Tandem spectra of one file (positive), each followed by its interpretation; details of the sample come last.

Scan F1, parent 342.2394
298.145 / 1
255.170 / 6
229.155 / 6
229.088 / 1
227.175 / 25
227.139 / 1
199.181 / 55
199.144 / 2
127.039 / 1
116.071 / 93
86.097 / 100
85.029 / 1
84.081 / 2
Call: Tentatively Ile-Ile-Pro, CCC(C)C(N)C(=O)NC(C(=O)N1CCCC1C(=O)O)C(C)CC or a related isomer (C17H31N3O4, [M+H]+). Elutes at 3.3 min.
Possible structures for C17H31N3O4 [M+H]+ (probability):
  Ile-Ile-Pro, CCC(C)C(N)C(=O)NC(C(=O)N1CCCC1C(=O)O)C(C)CC: 0.25
  Ile-Leu-Pro, CCC(C)C(N)C(=O)NC(CC(C)C)C(=O)N1CCCC1C(=O)O: 0.08
  Leu-Ile-Pro, CCC(C)C(NC(=O)C(N)CC(C)C)C(=O)N1CCCC1C(=O)O: 0.05
  Leu-Leu-Pro, CC(C)CC(N)C(=O)NC(CC(C)C)C(=O)N1CCCC1C(=O)O: 0.05
  something else: 0.57
Fragment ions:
  86.097 = C5H12N+
  116.071 = C5H10NO2+
  199.181 = C11H23N2O+
  227.175 = C12H23N2O2+
  229.155 = C11H21N2O3+
  255.170 = C13H23N2O3+ (C4H9NO lost)

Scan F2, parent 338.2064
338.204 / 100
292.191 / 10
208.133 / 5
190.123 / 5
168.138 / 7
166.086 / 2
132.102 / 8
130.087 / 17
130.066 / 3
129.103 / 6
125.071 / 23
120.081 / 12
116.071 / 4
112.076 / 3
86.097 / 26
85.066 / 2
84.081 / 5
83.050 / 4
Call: By mass alone: 132.102 C6H14NO2+, 130.087 C6H12NO2+, 130.066 C9H8N+, 129.103 C6H13N2O+, 125.071 C6H9N2O+, 120.081 C8H10N+, 116.071 C5H10NO2+, 112.076 C6H10NO+, 86.097 C5H12N+, 85.066 C5H9O+, 84.081 C5H10N+, 83.050 C5H7O+. Possible markers: 120.081 (phenylalanine immonium), 86.097 (leucine or isoleucine immonium), 84.081 (lysine or pipecolate immonium). Tentative formulas, best first: C17H28N3O4+ 0.10. Elutes at 3.3 min.

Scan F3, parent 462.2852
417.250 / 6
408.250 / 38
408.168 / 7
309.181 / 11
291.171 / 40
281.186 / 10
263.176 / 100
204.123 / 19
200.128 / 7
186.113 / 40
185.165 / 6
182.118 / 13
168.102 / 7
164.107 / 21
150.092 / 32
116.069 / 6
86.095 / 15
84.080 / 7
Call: By mass alone: 164.107 C10H14NO+, 150.092 C9H12NO+. Elutes at 3.3 min.

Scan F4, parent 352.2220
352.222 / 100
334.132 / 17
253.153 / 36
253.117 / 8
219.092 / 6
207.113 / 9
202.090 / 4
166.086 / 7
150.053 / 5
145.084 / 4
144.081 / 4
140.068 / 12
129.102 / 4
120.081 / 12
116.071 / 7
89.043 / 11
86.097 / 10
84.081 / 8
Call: Tentative composition C16H31N3NaO4+. Elutes at 3.3 min.
Fragment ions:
  84.081 = C5H10N+
  86.097 = C5H12N+
  116.071 = C5H10NO2+
  120.081 = C8H10N+
  129.102 = C6H13N2O+
  140.068 = C5H11NNaO2+
  144.081 = C10H10N+
  150.053 = C6H9NNaO2+
  166.086 = C9H12NO2+
  253.117 = C10H18N2NaO4+ (C6H13N lost)
  253.153 = C11H22N2NaO3+ (C5H9NO lost)
  352.222 = C16H31N3NaO4+ precursor

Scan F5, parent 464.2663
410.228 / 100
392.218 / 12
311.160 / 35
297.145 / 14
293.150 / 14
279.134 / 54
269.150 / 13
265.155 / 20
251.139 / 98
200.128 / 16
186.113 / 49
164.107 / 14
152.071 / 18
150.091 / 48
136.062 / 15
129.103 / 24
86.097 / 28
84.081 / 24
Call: By mass alone: 164.107 C10H14NO+, 150.091 C9H12NO+, 136.062 C5H6N5+, 129.103 C6H13N2O+, 86.097 C5H12N+, 84.081 C5H10N+. Possible markers: 136.062 (protonated adenine), 86.097 (leucine or isoleucine immonium), 84.081 (lysine or pipecolate immonium). Elutes at 3.4 min.

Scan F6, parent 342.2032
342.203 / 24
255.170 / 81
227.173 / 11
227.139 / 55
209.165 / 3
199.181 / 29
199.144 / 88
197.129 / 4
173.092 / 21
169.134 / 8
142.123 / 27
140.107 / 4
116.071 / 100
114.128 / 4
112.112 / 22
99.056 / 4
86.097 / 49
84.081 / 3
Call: Ion C16H28N3O5+, likely [M+H]+ of C16H27N3O5; structure open. Elutes at 3.4 min.
Fragment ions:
  86.097 = C5H12N+
  99.056 = C4H7N2O+
  112.112 = C7H14N+
  114.128 = C7H16N+
  116.071 = C5H10NO2+
  142.123 = C8H16NO+
  169.134 = C9H17N2O+
  173.092 = C7H13N2O3+
  199.144 = C10H19N2O2+
  199.181 = C11H23N2O+
  227.139 = C11H19N2O3+
  255.170 = C13H23N2O3+ (C3H5NO2 lost)
  342.203 = C16H28N3O5+ precursor

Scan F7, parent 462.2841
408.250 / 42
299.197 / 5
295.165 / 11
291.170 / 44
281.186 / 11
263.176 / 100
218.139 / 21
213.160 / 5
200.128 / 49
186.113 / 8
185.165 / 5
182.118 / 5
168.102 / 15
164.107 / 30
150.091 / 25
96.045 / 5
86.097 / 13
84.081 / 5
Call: By mass alone: 164.107 C10H14NO+, 150.091 C9H12NO+, 96.045 C5H6NO+, 86.097 C5H12N+. Elutes at 3.4 min.

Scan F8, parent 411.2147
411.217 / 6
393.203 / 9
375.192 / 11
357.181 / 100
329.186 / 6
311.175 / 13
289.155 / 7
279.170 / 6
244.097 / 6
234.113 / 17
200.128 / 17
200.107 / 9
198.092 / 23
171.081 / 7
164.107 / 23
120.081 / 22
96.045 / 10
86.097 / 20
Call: Ion C20H31N2O7+, likely [M+H]+ of C20H30N2O7; structure open. This scan alone may not settle the call. Elutes at 3.4 min.
Fragment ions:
  86.097 = C5H12N+
  96.045 = C5H6NO+
  120.081 = C8H10N+
  164.107 = C10H14NO+
  171.081 = C12H11O+
  198.092 = C13H12NO+
  200.107 = C13H14NO+
  200.128 = C10H18NO3+
  234.113 = C13H16NO3+
  279.170 = C15H23N2O3+
  289.155 = C16H21N2O3+
  311.175 = C19H23N2O2+
  329.186 = C19H25N2O3+ (CH6O4 lost)
  357.181 = C20H25N2O4+ (3 H2O lost)
  375.192 = C20H27N2O5+ (2 H2O lost)
  393.203 = C20H29N2O6+ (H2O lost)
  411.217 = C20H31N2O7+ precursor

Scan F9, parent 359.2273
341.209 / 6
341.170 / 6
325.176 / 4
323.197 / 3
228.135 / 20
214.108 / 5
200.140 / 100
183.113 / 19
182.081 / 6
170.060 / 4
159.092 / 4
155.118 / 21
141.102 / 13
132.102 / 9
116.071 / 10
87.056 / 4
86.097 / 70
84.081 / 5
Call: By mass alone: 141.102 C7H13N2O+, 132.102 C6H14NO2+, 116.071 C5H10NO2+, 86.097 C5H12N+. Possible markers: 86.097 (leucine or isoleucine immonium). Elutes at 3.5 min.

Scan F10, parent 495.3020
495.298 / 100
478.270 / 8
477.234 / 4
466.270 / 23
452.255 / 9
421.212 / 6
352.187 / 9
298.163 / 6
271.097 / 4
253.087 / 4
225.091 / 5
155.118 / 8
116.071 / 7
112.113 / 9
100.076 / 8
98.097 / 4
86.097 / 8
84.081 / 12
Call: By mass alone: 116.071 C5H10NO2+, 112.113 C7H14N+, 100.076 C5H10NO+, 98.097 C6H12N+, 86.097 C5H12N+, 84.081 C5H10N+. Possible markers: 86.097 (leucine or isoleucine immonium), 84.081 (lysine or pipecolate immonium). Elutes at 3.5 min.

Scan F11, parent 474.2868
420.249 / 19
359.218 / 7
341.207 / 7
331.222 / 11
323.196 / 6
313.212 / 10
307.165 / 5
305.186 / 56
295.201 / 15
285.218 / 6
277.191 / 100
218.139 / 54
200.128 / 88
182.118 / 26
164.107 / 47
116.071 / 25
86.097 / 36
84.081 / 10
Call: By mass alone: 116.071 C5H10NO2+, 86.097 C5H12N+, 84.081 C5H10N+. Possible markers: 86.097 (leucine or isoleucine immonium). Elutes at 3.5 min.

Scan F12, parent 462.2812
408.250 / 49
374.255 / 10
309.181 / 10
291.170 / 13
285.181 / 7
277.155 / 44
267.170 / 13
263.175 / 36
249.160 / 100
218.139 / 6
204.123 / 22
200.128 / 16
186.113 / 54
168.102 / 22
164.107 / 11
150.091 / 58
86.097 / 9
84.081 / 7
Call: Mass differences fit 3 H2O to 408.250. By mass alone: 150.091 C9H12NO+, 86.097 C5H12N+, 84.081 C5H10N+. Elutes at 3.5 min.

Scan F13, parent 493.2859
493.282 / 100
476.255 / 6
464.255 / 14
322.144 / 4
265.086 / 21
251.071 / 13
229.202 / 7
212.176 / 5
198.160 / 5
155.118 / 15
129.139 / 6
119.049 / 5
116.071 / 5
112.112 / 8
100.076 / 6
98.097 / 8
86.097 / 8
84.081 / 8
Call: By mass alone: 129.139 C7H17N2+, 116.071 C5H10NO2+, 112.112 C7H14N+, 100.076 C5H10NO+, 98.097 C6H12N+, 86.097 C5H12N+, 84.081 C5H10N+. Possible markers: 86.097 (leucine or isoleucine immonium), 84.081 (lysine or pipecolate immonium). Elutes at 3.5 min.

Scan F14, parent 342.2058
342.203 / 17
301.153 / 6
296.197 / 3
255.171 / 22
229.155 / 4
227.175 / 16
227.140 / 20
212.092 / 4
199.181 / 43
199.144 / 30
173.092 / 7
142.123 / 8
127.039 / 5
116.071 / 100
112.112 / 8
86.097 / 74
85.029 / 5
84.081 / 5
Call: By mass alone: 142.123 C8H16NO+, 116.071 C5H10NO2+, 112.112 C7H14N+, 86.097 C5H12N+, 84.081 C5H10N+. Possible markers: 86.097 (leucine or isoleucine immonium). Elutes at 3.6 min.

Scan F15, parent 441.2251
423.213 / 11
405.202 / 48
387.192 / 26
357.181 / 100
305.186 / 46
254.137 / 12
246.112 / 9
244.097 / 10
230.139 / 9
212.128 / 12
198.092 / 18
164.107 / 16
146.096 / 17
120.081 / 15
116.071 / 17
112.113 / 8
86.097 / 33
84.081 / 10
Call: Ion C21H33N2O8+, likely [M+H]+ of C21H32N2O8; structure open. Elutes at 3.6 min.
Fragment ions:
  84.081 = C5H10N+
  86.097 = C5H12N+
  112.113 = C7H14N+
  116.071 = C5H10NO2+
  120.081 = C8H10N+
  146.096 = C10H12N+
  164.107 = C10H14NO+
  198.092 = C13H12NO+
  212.128 = C11H18NO3+
  230.139 = C11H20NO4+
  246.112 = C14H16NO3+
  305.186 = C17H25N2O3+
  357.181 = C20H25N2O4+ (CH8O4 lost)
  387.192 = C21H27N2O5+ (3 H2O lost)
  405.202 = C21H29N2O6+ (2 H2O lost)
  423.213 = C21H31N2O7+ (H2O lost)

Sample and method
Organism or sample type: Mus musculus
MS platform: Q Exactive
Study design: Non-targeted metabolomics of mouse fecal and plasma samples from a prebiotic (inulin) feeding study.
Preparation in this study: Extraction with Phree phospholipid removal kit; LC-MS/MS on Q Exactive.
Material: feces
Extract: Phree phospholipid removal kit
Treatment: inulin prebiotic
Title: Plasma and Fecal Samples
Repository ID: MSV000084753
